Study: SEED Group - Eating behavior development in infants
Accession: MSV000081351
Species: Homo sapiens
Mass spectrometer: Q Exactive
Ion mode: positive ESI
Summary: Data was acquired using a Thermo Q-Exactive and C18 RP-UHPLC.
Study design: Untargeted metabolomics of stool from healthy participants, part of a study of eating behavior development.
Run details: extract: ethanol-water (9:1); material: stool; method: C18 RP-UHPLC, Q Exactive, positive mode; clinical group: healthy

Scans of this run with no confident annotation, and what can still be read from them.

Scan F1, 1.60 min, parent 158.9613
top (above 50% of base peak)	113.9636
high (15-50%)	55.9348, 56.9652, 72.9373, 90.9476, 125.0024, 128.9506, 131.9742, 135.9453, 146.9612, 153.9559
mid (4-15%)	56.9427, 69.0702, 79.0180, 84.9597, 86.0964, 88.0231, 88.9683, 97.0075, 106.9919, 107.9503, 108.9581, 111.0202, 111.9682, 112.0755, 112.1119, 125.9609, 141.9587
Likely inorganic or metal-containing ion.

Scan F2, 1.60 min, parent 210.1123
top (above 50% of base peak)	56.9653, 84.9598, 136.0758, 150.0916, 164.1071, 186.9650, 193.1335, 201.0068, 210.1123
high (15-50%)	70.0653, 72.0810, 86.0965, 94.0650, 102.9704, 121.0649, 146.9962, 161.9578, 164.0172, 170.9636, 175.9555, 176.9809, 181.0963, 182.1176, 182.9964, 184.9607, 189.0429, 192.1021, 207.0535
Likely formula C11H15NO3 ([M+H]+, ion C11H16NO3+). Some main peaks are unassigned, so the spectrum may be mixed.

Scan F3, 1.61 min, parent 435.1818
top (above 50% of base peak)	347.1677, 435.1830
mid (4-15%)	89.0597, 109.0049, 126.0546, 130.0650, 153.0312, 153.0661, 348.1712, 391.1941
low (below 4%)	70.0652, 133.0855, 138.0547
Best ion formula, uncertain: C17H32NaO11+. Another ion of the same compound would help confirm this.
Peak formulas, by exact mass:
435.1830 C17H32NaO11+ precursor
391.1941 C16H32NaO9+ (CO2 lost)
347.1677 C14H28NaO8+ (C3H4O3 lost)
89.0597 C4H9O2+

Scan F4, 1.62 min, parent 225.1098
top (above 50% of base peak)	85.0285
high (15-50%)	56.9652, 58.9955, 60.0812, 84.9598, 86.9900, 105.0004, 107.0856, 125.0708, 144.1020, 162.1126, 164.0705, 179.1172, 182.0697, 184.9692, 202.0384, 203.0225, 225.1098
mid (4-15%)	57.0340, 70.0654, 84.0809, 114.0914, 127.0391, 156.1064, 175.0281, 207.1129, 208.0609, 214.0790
Low-mass fragments fit 162.1126 C7H16NO3+, 144.1020 C7H14NO2+, 114.0914 C6H12NO+, 85.0285 C4H5O2+, 84.0809 C5H10N+, 70.0654 C4H8N+, 60.0812 C3H10N+, 57.0340 C3H5O+.

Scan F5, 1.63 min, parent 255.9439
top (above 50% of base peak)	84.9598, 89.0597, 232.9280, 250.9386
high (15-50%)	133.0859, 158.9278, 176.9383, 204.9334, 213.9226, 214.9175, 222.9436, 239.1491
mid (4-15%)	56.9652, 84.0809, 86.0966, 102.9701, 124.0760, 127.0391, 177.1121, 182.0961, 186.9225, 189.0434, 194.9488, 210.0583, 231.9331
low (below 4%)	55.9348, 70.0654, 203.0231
Likely inorganic or metal-containing ion.

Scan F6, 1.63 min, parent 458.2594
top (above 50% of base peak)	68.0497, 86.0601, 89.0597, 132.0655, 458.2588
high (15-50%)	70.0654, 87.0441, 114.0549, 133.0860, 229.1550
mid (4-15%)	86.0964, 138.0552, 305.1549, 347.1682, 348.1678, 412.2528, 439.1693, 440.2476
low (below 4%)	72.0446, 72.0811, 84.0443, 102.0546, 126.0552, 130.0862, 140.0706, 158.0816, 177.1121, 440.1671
Likely formula C19H39NO11 ([M+H]+, ion C19H40NO11+). Likely class: Carboxylic acids and derivatives.
Peak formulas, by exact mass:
458.2588 C19H40NO11+ precursor
440.2476 C19H38NO10+ (H2O lost)
412.2528 C18H38NO9+ (CH2O2 lost)
177.1121 C8H17O4+
158.0816 C7H12NO3+
140.0706 C7H10NO2+
138.0552 C7H8NO2+
132.0655 C5H10NO3+
130.0862 C6H12NO2+
126.0552 C6H8NO2+
114.0549 C5H8NO2+
102.0546 C4H8NO2+
89.0597 C4H9O2+
87.0441 C4H7O2+
86.0964 C5H12N+
86.0601 C4H8NO+
84.0443 C4H6NO+
72.0811 C4H10N+
72.0446 C3H6NO+
70.0654 C4H8N+
68.0497 C4H6N+

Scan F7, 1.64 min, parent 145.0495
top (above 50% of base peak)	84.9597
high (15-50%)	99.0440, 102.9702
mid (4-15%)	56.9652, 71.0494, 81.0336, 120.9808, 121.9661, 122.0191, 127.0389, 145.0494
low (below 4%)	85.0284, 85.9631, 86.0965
Best ion formula, uncertain: C6H9O4+. Some main peaks are unassigned, so the spectrum may be mixed.

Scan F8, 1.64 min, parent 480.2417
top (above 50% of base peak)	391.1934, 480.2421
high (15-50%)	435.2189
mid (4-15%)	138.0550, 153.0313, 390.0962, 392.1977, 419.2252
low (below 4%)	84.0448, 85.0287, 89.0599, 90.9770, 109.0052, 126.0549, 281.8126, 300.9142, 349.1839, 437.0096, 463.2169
Likely formula C19H39NO11 ([M+Na]+, ion C19H39NNaO11+). Likely class: Carboxylic acids and derivatives. Another ion of the same compound would help confirm this.
Peak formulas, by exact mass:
480.2421 C19H39NNaO11+ precursor
435.2189 C18H36NaO10+ (CH3NO lost)
419.2252 C18H36NaO9+ (CH3NO2 lost)
391.1934 C16H32NaO9+ (C3H7NO2 lost)
349.1839 C14H30NaO8+
138.0550 C7H8NO2+
126.0549 C6H8NO2+
89.0599 C4H9O2+

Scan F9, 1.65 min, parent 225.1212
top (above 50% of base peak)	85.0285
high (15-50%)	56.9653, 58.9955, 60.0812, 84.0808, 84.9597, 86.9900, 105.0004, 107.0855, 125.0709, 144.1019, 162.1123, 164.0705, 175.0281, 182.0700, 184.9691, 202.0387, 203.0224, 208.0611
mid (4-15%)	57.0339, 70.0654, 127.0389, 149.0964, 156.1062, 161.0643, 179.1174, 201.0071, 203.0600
Composition C9H18N2NaO3+; not identified further. Another ion of the same compound would help confirm this.

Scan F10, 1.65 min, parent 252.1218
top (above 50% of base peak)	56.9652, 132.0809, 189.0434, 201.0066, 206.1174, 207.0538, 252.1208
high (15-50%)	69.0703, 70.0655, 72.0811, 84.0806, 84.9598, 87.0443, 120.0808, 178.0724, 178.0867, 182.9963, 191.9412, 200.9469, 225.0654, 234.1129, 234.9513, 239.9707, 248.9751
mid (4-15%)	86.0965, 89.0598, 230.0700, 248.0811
Neutral losses: CH2O2 to 206.1174, C5H8O4 to 120.0808. Low-mass fragments fit 132.0809 C9H10N+, 120.0808 C8H10N+, 89.0598 C4H9O2+, 87.0443 C4H7O2+, 86.0965 C5H12N+, 84.0806 C5H10N+, 72.0811 C4H10N+, 70.0655 C4H8N+, 69.0703 C5H9+.

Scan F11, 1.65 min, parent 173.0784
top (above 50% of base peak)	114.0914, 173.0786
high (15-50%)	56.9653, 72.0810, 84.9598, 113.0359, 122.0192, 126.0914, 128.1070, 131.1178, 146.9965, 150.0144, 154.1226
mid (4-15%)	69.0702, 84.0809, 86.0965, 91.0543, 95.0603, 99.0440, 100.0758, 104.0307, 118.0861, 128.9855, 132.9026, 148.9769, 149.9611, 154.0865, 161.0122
Low-mass fragments fit 100.0758 C5H10NO+, 99.0440 C5H7O2+, 95.0603 C5H7N2+.

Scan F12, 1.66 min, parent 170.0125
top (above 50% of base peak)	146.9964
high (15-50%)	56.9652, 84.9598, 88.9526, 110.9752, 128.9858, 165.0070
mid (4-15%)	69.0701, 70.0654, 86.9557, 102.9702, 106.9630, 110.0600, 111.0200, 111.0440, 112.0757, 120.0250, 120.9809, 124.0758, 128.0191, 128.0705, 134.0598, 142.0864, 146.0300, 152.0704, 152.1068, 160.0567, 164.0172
Probably not a sample metabolite as such: calcium adduct ion, CaC5H8NO3+.

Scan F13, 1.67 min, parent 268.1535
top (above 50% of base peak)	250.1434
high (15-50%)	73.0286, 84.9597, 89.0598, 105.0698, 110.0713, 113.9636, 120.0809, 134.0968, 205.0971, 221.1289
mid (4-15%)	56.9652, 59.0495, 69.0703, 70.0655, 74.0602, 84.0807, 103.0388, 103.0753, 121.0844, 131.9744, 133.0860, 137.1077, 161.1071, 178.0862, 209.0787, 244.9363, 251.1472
Best ion formula, uncertain: C14H22NO4+.
Peak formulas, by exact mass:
250.1434 C14H20NO3+ (H2O lost)
178.0862 C10H12NO2+ (C4H10O2 lost)
134.0968 C9H12N+
120.0809 C8H10N+
105.0698 C8H9+
103.0753 C5H11O2+
103.0388 C4H7O3+
84.0807 C5H10N+
74.0602 C3H8NO+
73.0286 C3H5O2+
70.0655 C4H8N+
69.0703 C5H9+
59.0495 C3H7O+

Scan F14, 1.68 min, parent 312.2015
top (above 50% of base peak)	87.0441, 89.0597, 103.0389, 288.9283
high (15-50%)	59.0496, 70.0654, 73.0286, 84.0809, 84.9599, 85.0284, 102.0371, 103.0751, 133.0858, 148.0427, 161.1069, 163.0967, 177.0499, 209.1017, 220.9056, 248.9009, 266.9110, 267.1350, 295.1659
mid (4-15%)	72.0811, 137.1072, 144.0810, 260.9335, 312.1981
Best ion formula, uncertain: C13H30NO7+. This scan alone may not settle the call.
Peak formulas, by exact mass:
312.1981 C13H30NO7+ precursor
209.1017 C8H17O6+
163.0967 C7H15O4+
103.0751 C5H11O2+
103.0389 C4H7O3+
89.0597 C4H9O2+
87.0441 C4H7O2+
85.0284 C4H5O2+
73.0286 C3H5O2+
59.0496 C3H7O+

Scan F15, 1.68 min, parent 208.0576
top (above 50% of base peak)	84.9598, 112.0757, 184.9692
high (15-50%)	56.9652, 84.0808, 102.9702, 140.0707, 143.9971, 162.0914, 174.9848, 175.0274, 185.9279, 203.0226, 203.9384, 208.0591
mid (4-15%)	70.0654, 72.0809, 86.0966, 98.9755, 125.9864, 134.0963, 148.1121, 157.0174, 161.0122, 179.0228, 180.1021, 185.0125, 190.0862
Composition C8H11NNaO4+; not identified further. Another ion of the same compound would help confirm this. Some main peaks are unassigned, so the spectrum may be mixed.

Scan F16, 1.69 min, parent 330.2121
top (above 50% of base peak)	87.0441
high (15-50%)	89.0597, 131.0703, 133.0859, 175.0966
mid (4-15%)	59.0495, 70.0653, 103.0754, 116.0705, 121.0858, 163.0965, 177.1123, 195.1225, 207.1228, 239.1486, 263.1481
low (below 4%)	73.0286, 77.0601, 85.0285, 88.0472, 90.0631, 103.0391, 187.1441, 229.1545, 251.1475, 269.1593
Likely formula C13H28O8 ([M+NH4]+, ion C13H32NO8+). Likely class: Organooxygen compounds.
Peak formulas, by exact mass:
263.1481 C12H23O6+ (CH9NO2 lost)
239.1486 C10H23O6+ (C3H9NO2 lost)
195.1225 C8H19O5+
177.1123 C8H17O4+
175.0966 C8H15O4+
163.0965 C7H15O4+
131.0703 C6H11O3+
121.0858 C5H13O3+
103.0754 C5H11O2+
89.0597 C4H9O2+
87.0441 C4H7O2+
59.0495 C3H7O+
Chance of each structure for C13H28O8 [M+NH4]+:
OCCOCCOCCOCCOCCOCC(O)CO: 6%
COC(O)COCCOCCOCCOCCOCCO: 5%
something else: 89%

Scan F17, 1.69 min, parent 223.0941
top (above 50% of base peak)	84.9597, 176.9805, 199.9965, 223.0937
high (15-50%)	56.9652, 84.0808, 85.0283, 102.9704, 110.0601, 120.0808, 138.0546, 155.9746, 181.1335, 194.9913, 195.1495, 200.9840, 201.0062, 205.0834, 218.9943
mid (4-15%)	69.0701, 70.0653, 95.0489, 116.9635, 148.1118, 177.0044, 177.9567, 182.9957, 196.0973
Neutral losses: H2O to 205.0834. Low-mass fragments fit 120.0808 C8H10N+, 95.0489 C6H7O+, 85.0283 C4H5O2+, 84.0808 C5H10N+, 70.0653 C4H8N+, 69.0701 C5H9+.

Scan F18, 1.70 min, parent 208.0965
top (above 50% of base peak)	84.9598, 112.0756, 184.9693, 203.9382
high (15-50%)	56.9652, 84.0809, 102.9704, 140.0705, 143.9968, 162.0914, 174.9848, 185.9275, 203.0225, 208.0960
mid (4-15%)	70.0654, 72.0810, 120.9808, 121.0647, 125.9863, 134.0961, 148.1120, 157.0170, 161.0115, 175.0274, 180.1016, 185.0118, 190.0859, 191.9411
Best ion formula, uncertain: C11H14NO3+. Some main peaks are unassigned, so the spectrum may be mixed.

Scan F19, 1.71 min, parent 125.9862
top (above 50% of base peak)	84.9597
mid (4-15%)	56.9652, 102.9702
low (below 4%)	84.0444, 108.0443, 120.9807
Probably not a sample metabolite as such: calcium adduct ion, CaC3H4NO2+.
